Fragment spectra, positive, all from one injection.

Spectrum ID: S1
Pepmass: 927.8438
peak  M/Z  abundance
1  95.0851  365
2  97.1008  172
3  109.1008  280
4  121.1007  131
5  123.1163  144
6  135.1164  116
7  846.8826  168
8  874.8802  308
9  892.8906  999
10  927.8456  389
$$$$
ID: Small ions: 135.1164 C10H15+, 123.1163 C9H15+, 121.1007 C9H13+, 109.1008 C8H13+, 97.1008 C7H13+, 95.0851 C7H11+. No formula scored well. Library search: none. The spectrum may be mixed. Elutes at 881 s. CE 35.

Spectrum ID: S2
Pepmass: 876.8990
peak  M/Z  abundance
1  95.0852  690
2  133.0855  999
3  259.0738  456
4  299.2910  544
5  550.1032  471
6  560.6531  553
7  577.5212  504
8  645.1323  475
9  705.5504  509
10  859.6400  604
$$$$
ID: Small ions: 95.0852 C7H11+. No formula scored well. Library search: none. The spectrum may be mixed. Elutes at 884 s. CE 35.

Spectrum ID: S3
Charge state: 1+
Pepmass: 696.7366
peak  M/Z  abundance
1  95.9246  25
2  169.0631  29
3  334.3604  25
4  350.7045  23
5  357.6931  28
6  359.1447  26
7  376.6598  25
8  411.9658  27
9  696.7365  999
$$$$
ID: Likely inorganic or metal-containing ion. Confidence 0.65. Elutes at 891 s. CE 35.

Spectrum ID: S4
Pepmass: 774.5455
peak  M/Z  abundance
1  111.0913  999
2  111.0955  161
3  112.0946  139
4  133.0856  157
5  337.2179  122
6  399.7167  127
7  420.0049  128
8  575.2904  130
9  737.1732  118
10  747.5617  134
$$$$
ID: Small ions: 111.0913 C6H11N2+. No formula scored well. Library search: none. Elutes at 892 s. CE 35.

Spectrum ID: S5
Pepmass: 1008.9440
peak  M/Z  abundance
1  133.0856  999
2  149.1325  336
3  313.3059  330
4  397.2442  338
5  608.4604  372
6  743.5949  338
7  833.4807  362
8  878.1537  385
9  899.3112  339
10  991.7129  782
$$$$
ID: Small ions: 149.1325 C11H17+. No formula scored well. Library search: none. Elutes at 896 s. CE 35.

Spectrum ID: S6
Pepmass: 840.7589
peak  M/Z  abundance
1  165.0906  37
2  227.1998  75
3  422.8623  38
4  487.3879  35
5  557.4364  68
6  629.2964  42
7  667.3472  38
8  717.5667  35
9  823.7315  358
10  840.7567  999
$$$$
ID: Neutral losses: NH3 to 823.7315. Small ions: 165.0906 C10H13O2+. No formula scored well. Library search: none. Elutes at 898 s. CE 35.

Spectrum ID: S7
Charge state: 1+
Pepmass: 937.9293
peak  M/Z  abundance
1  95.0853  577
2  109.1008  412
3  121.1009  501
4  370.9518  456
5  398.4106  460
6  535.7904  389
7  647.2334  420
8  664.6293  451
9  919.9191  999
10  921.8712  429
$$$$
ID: Neutral losses: H2O to 919.9191. Small ions: 121.1009 C9H13+, 109.1008 C8H13+, 95.0853 C7H11+. No formula scored well. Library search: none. Elutes at 900 s. CE 35.

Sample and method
Organism or sample type: Homo sapiens
MS platform: Obitrap ID-X Tribrid
Study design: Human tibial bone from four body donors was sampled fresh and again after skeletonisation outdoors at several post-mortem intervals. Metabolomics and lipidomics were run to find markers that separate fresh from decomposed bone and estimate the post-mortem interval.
Sample metadata: material: tibial bone; time: 219 days post-mortem; method: reversed-phase C18, positive ESI, lipidomics; clinical group: deceased body donor; decomposition stage: Skeletonised
Study: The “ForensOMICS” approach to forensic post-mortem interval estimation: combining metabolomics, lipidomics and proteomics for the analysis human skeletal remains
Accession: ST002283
